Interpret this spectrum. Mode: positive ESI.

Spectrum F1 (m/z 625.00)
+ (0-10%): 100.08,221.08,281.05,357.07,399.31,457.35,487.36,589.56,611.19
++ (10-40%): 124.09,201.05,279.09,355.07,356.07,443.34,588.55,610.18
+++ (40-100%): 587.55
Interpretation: Reads as siloxane background ion. A better scan would help confirm this. Estimated probability 0.93. Elutes at 15.8 min.

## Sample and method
Source given for the study: cover crops
Material: root exudate
Setting: hydroponic
Method: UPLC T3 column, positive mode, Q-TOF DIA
Title: CoverCrop RootExudates LCMS/MS DIA
Tags: cover crops, root exudates
MassIVE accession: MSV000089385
